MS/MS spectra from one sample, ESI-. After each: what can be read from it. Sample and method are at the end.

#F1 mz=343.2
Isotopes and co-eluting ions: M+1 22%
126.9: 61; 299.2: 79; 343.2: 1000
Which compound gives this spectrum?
Tentative composition C21H27O4-. A better scan would help confirm this. It comes off at 7.2 min.

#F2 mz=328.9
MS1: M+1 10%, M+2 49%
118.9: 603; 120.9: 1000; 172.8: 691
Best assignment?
Likely inorganic or metal-containing ion. A better scan would help confirm this. It comes off at 6.6 min.

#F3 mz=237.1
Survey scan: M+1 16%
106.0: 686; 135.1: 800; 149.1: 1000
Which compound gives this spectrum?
Ion formula C13H17O4-; adduct and structure open. A better scan would help confirm this. It comes off at 6.6 min.

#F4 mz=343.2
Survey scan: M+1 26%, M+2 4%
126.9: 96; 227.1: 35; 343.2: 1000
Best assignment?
Tentative composition C21H27O4-. A better scan would help confirm this. It comes off at 7.2 min.

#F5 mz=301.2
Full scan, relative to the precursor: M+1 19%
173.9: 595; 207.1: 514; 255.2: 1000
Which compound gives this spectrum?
Ion formula C20H29O2-; adduct and structure open. A better scan would help confirm this. It comes off at 7.9 min.

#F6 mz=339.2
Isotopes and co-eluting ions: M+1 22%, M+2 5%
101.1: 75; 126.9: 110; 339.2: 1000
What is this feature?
Tentative composition C19H31O3S-. A better scan would help confirm this. It comes off at 7.4 min.

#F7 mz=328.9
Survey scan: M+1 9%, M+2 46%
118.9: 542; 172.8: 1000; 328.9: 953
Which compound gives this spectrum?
Likely inorganic or metal-containing ion. A better scan would help confirm this. It comes off at 6.6 min.

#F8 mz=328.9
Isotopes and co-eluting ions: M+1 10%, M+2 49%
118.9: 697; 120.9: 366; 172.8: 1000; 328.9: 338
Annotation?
Likely inorganic or metal-containing ion. A better scan would help confirm this. It comes off at 6.7 min.

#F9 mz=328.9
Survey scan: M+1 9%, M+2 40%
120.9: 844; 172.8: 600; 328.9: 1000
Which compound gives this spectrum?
Likely inorganic or metal-containing ion. A better scan would help confirm this. It comes off at 6.5 min.

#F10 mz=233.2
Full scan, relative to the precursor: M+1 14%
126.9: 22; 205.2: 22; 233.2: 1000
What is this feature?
Ion C15H21O2-, likely [M-H]- of C15H22O2; structure open. A better scan would help confirm this. It comes off at 7.9 min.
Ranked candidates for C15H22O2 [M-H]-: 3,5-Ditert-butyl-4-hydroxybenzaldehyde, CC(C)(C)c1cc(C=O)cc(C(C)(C)C)c1O (39%) | 2-methyl-5-(1,2,2-trimethylcyclopentyl)benzene-1,4-diol, Cc1cc(O)c(C2(C)CCCC2(C)C)cc1O (3%) | Cucumin H, CC1(C)CC2=C(C1O)C1(C)CCCC1(C)C2=O (3%) | other (55%)

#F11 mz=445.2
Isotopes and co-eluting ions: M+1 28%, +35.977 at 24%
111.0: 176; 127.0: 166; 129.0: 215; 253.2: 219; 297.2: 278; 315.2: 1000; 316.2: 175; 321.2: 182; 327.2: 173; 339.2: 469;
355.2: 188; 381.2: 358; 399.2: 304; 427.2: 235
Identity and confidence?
Ion formula C25H33O7-; adduct and structure open. A better scan would help confirm this. It comes off at 7.6 min.

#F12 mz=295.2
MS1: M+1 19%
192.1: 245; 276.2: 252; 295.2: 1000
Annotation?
Ion formula C18H31O3-; adduct and structure open. A better scan would help confirm this. It comes off at 7.2 min.

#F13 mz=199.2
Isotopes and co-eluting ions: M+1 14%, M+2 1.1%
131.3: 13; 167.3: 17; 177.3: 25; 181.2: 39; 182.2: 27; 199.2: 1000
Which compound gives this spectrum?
Ion formula C12H23O2-; adduct and structure open. A better scan would help confirm this. It comes off at 7.0 min.

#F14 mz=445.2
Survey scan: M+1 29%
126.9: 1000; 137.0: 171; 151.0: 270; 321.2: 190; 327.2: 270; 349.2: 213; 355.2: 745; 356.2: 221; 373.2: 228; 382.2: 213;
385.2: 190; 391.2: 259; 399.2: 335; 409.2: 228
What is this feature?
Ion formula C25H33O7-; adduct and structure open. A better scan would help confirm this. It comes off at 7.1 min.

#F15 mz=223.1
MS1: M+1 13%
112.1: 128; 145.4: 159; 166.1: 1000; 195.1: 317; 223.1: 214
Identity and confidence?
Tentative composition C13H19O3-. A better scan would help confirm this. It comes off at 6.5 min.

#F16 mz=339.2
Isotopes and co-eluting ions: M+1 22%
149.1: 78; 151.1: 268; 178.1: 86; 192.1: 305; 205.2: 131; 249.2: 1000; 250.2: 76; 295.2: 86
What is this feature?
Tentative composition C19H31O5-. A better scan would help confirm this. It comes off at 7.9 min.

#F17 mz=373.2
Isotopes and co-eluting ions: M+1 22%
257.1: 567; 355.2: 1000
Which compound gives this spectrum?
Ion formula C17H34NaO5S-; adduct and structure open. This ion alone may not settle the call. It comes off at 7.2 min.

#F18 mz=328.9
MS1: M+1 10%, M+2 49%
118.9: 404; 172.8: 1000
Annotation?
Likely inorganic or metal-containing ion. A better scan would help confirm this. It comes off at 6.5 min.

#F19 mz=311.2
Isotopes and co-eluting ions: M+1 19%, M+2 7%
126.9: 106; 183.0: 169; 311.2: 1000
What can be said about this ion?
Ion formula C17H27O3S-; adduct and structure open. A better scan would help confirm this. It comes off at 6.9 min.

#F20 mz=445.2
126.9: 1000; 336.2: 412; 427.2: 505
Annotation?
Tentative composition C25H33O7-. A better scan would help confirm this. The spectrum may be mixed. It comes off at 7.1 min.

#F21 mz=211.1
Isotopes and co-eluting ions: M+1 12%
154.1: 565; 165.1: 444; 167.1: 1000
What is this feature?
Ion formula C12H19O3-; adduct and structure open. A better scan would help confirm this. It comes off at 6.7 min.

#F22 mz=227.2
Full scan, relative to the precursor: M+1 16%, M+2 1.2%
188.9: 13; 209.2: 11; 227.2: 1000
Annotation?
Ion formula C14H27O2-; adduct and structure open. A better scan would help confirm this. It comes off at 7.9 min.

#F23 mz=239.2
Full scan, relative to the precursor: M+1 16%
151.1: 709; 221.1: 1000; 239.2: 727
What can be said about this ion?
Ion formula C15H27O2-; adduct and structure open. A better scan would help confirm this. It comes off at 7.8 min.

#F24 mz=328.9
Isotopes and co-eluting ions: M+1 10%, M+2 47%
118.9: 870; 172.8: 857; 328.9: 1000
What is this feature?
Likely inorganic or metal-containing ion. A better scan would help confirm this. It comes off at 6.7 min.

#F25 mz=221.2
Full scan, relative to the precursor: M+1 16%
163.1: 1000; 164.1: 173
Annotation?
Ion C14H21O2-, likely [M-H]- of C14H22O2; structure open. A better scan would help confirm this. It comes off at 7.2 min.

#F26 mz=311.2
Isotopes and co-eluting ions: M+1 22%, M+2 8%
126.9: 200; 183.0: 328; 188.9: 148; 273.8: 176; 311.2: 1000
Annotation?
Tentative composition C17H27O3S-. A better scan would help confirm this. It comes off at 6.9 min.

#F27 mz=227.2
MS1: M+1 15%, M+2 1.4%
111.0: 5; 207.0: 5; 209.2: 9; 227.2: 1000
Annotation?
Ion formula C14H27O2-; adduct and structure open. A better scan would help confirm this. It comes off at 8.0 min.

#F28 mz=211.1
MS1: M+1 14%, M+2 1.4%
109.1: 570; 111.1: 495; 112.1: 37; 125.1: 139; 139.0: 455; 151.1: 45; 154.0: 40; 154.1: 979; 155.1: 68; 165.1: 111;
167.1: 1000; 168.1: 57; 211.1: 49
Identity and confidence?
Ion formula C12H19O3-; adduct and structure open. A better scan would help confirm this. It comes off at 6.8 min.

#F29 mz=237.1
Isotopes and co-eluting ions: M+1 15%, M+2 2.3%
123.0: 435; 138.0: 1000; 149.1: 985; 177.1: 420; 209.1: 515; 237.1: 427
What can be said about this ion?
Ion formula C13H17O4-; adduct and structure open. A better scan would help confirm this. It comes off at 6.6 min.

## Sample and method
Species: Asparagopsis taxiformis
MS platform: Bruker timsTOF
Sample: sampling year: 2022; time: Spring; material: gametophyte thalli; temp: 18; site: Shikmona; chromatography: Reversed phase; Phenomenex Kinetex C18 (50 x 2.1mm,1.7um)
Dataset: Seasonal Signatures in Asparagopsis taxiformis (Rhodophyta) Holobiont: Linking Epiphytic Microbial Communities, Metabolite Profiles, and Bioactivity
